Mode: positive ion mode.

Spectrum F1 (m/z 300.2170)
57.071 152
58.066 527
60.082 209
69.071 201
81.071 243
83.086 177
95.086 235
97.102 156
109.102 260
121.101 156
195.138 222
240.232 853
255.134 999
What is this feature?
Best ion formula, uncertain: C16H30NO4+. Confidence 0.78. Retention time: 228 s.
Assigned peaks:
  57.071 = C4H9+
  69.071 = C5H9+
  81.071 = C6H9+
  83.086 = C6H11+
  95.086 = C7H11+
  97.102 = C7H13+
  109.102 = C8H13+
  121.101 = C9H13+
  195.138 = C12H19O2+

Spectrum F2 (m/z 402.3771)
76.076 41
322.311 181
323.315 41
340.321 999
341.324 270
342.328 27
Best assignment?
Best ion formula, uncertain: C23H49N2O3+. The selected precursor is its M+1 isotope peak. Confidence 0.52. Retention time: 231 s.

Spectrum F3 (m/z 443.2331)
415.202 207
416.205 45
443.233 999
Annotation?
Best ion formula, uncertain: C28H31N2O3+. Class: Benzopyrans. Confidence 0.85. Retention time: 228 s.
Assigned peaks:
  415.202 = C26H27N2O3+ (C2H4 lost)
  443.233 = precursor

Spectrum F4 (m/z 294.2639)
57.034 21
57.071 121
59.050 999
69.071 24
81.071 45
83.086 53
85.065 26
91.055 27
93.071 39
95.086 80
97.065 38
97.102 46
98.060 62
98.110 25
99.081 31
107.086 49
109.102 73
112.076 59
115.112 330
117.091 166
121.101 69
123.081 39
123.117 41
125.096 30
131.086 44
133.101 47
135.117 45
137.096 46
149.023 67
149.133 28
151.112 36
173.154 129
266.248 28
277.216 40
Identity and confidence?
C15H36NO4+; most likely C15H32O4 as [M+NH4]+. No structure assigned. This scan alone may not settle the call. Confidence 0.75. Retention time: 231 s.
Assigned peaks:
  57.071 = C4H9+
  59.050 = C3H7O+
  81.071 = C6H9+
  83.086 = C6H11+
  95.086 = C7H11+
  97.102 = C7H13+
  107.086 = C8H11+
  109.102 = C8H13+
  115.112 = C7H15O+
  117.091 = C6H13O2+
  121.101 = C9H13+
  123.117 = C9H15+
  133.101 = C10H13+
  135.117 = C10H15+
  137.096 = C9H13O+

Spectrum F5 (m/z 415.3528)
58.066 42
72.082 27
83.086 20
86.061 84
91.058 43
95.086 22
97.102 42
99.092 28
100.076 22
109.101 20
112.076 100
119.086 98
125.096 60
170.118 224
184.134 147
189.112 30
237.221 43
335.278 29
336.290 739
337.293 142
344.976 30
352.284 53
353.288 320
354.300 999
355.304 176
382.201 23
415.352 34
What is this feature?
C23H47N2O4+; most likely C23H46N2O4 as [M+H]+. No structure assigned. Confidence 0.79. Retention time: 227 s.
Assigned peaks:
  58.066 = C3H8N+
  86.061 = C4H8NO+
  97.102 = C7H13+
  112.076 = C6H10NO+
  119.086 = C9H11+
  125.096 = C8H13O+
  170.118 = C9H16NO2+
  184.134 = C10H18NO2+
  237.221 = C16H29O+
  336.290 = C21H38NO2+ (C2H9NO2 lost)
  352.284 = C21H38NO3+ (C2H9NO lost)
  354.300 = C21H40NO3+ (C2H7NO lost)
  415.352 = precursor
Chance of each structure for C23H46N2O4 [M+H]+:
  C[N+](C)([O-])CCCNC(=O)CCCCCCCCCCCCCCCCC(=O)O (in silico) (18%)
  none of these (82%)

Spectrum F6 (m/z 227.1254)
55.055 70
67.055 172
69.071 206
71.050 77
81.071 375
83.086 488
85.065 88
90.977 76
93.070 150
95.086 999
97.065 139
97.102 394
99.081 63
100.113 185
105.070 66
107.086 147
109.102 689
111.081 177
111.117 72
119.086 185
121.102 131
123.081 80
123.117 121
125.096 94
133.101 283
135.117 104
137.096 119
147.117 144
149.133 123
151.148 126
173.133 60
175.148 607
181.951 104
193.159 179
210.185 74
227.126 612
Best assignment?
Best ion formula, uncertain: C10H20NaO4+. Confidence 0.59. Retention time: 223 s.
Assigned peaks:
  55.055 = C4H7+
  67.055 = C5H7+
  69.071 = C5H9+
  71.050 = C4H7O+
  81.071 = C6H9+
  83.086 = C6H11+
  85.065 = C5H9O+
  93.070 = C7H9+
  95.086 = C7H11+
  97.065 = C6H9O+
  97.102 = C7H13+
  99.081 = C6H11O+
  105.070 = C8H9+
  107.086 = C8H11+
  109.102 = C8H13+
  111.081 = C7H11O+
  111.117 = C8H15+
  119.086 = C9H11+
  121.102 = C9H13+
  123.081 = C8H11O+
  123.117 = C9H15+
  125.096 = C8H13O+
  133.101 = C10H13+ (H7NaO4 lost)
  135.117 = C10H15+ (H5NaO4 lost)
  137.096 = C9H13O+ (CH7NaO3 lost)
  227.126 = precursor

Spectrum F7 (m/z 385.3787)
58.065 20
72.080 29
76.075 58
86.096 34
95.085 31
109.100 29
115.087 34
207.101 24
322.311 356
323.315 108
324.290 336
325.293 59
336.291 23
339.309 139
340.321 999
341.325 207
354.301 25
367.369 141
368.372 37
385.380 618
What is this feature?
Best ion formula, uncertain: C23H49N2O2+. Confidence 0.70. Retention time: 227 s.
Assigned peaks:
  76.075 = C3H10NO+
  322.311 = C21H40NO+ (C2H9NO lost)
  340.321 = C21H42NO2+ (C2H7N lost)
  367.369 = C23H47N2O+ (H2O lost)
  385.380 = precursor

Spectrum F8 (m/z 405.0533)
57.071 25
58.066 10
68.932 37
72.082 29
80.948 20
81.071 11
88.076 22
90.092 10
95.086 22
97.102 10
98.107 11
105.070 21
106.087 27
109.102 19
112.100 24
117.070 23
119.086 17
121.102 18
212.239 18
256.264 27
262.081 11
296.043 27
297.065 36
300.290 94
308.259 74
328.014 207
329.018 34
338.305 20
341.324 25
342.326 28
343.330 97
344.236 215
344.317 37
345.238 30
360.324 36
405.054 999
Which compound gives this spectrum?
By mass alone: 121.102 C9H13+, 119.086 C9H11+, 117.070 C9H9+, 109.102 C8H13+, 106.087 C4H12NO2+, 105.070 C8H9+, 95.086 C7H11+, 88.076 C4H10NO+, 81.071 C6H9+, 72.082 C4H10N+, 57.071 C4H9+. No confident formula. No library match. Retention time: 229 s.

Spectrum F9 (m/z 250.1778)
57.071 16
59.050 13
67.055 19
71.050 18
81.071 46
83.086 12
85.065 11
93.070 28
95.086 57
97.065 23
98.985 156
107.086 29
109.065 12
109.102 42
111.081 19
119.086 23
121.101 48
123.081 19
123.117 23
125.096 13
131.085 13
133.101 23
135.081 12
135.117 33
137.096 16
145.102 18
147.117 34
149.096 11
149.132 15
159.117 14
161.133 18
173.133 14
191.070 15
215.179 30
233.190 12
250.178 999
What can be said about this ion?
The ion is C13H25NNaO2+. Class: Fatty Acyls. This ion alone may not settle the call. Confidence 0.98. Retention time: 220 s.
Assigned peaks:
  57.071 = C4H9+
  59.050 = C3H7O+
  67.055 = C5H7+
  71.050 = C4H7O+
  81.071 = C6H9+
  83.086 = C6H11+
  85.065 = C5H9O+
  93.070 = C7H9+
  95.086 = C7H11+
  97.065 = C6H9O+
  107.086 = C8H11+
  109.065 = C7H9O+
  109.102 = C8H13+
  111.081 = C7H11O+
  119.086 = C9H11+
  121.101 = C9H13+
  123.081 = C8H11O+
  123.117 = C9H15+
  125.096 = C8H13O+
  133.101 = C10H13+
  135.081 = C9H11O+
  135.117 = C10H15+
  137.096 = C9H13O+
  145.102 = C11H13+
  147.117 = C11H15+
  149.096 = C10H13O+
  149.132 = C11H17+
  159.117 = C12H15+ (CH10NNaO2 lost)
  161.133 = C12H17+ (CH8NNaO2 lost)
  173.133 = C13H17+ (H8NNaO2 lost)
  250.178 = precursor

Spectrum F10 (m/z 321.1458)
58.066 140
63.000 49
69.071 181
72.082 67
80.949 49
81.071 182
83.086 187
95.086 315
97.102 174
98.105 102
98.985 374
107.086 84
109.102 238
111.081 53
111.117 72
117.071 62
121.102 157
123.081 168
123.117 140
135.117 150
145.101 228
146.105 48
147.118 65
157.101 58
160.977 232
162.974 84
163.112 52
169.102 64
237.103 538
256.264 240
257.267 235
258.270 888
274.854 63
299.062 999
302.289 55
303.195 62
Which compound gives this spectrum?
By mass alone: 169.102 C13H13+, 157.101 C12H13+, 147.118 C11H15+, 145.101 C11H13+, 135.117 C10H15+, 123.117 C9H15+, 123.081 C8H11O+, 121.102 C9H13+, 117.071 C9H9+, 111.117 C8H15+, 111.081 C7H11O+, 109.102 C8H13+, 107.086 C8H11+, 97.102 C7H13+, 95.086 C7H11+, 83.086 C6H11+, 81.071 C6H9+, 72.082 C4H10N+, 69.071 C5H9+, 58.066 C3H8N+. No confident formula. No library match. Retention time: 226 s.

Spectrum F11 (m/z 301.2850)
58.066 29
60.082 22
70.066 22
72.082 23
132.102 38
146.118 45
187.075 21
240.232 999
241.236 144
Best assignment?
Likely lauramidopropyl dimethylamine oxide, CCCCCCCCCCCC(=O)NCCC[N+](C)(C)[O-] or a close isomer (C17H36N2O2, [M+H]+). Class: Fatty Acyls. Confidence 0.74. Retention time: 225 s.
Assigned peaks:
  146.118 = C7H16NO2+
  240.232 = C15H30NO+ (C2H7NO lost)
Chance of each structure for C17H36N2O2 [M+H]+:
  lauramidopropyl dimethylamine oxide, CCCCCCCCCCCC(=O)NCCC[N+](C)(C)[O-] (74%)
  none of these (26%)

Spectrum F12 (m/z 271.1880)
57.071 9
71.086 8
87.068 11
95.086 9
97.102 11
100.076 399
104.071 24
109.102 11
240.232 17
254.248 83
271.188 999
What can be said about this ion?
The ion is C13H28NaO4+. This ion alone may not settle the call. Retention time: 230 s.

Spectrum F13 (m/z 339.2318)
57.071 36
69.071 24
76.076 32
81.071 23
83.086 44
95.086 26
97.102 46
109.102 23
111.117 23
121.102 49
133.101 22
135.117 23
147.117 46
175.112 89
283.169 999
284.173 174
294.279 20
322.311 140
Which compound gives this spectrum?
Best ion formula, uncertain: C23H31O2+. This scan alone may not settle the call. Confidence 0.88. Retention time: 230 s.
Assigned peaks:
  83.086 = C6H11+
  97.102 = C7H13+
  121.102 = C9H13+
  147.117 = C11H15+
  175.112 = C12H15O+
  283.169 = C19H23O2+ (C4H8 lost)

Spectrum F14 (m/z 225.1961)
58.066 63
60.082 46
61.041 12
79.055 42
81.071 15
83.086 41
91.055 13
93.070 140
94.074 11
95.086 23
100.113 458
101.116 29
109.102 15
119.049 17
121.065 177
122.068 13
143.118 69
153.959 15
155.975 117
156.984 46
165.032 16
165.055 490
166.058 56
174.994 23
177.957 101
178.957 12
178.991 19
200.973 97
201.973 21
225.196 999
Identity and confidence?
Best ion formula, uncertain: C13H25N2O+. Confidence 0.83. Retention time: 227 s.
Assigned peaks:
  58.066 = C3H8N+
  60.082 = C3H10N+
  79.055 = C6H7+
  83.086 = C6H11+
  93.070 = C7H9+
  95.086 = C7H11+
  100.113 = C6H14N+
  121.065 = C8H9O+
  143.118 = C7H15N2O+ (C6H10 lost)
  225.196 = precursor

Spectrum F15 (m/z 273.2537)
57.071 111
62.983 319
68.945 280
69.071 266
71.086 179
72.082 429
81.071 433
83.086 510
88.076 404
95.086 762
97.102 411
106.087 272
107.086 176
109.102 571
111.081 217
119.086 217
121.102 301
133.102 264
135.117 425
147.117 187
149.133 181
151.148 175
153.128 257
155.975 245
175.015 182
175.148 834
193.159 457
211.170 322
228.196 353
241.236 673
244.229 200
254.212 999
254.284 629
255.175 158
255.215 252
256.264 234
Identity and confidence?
Precursor loses C2H7N to 228.196. By mass alone: 151.148 C11H19+, 106.087 C4H12NO2+, 97.102 C7H13+, 88.076 C4H10NO+, 83.086 C6H11+, 72.082 C4H10N+, 69.071 C5H9+. Ranked ion formulas (unconfirmed): C15H33N2O2+ (57% of fragment height). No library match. Retention time: 221 s.

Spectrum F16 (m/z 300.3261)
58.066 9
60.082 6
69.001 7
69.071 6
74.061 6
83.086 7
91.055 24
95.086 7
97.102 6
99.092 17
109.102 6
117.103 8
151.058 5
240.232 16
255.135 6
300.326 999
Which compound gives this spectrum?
By mass alone: 99.092 C5H11N2+, 97.102 C7H13+, 95.086 C7H11+, 91.055 C7H7+, 83.086 C6H11+, 74.061 C3H8NO+, 69.071 C5H9+, 60.082 C3H10N+, 58.066 C3H8N+. Possible markers: 91.055 (benzyl or tropylium). No confident formula. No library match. Retention time: 229 s.

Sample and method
Organism: Mus musculus
Mass spectrometer: Q Exactive Plus
Sample: strain: Neuro-2a; material: cells; treatment: imidacloprid
Dataset: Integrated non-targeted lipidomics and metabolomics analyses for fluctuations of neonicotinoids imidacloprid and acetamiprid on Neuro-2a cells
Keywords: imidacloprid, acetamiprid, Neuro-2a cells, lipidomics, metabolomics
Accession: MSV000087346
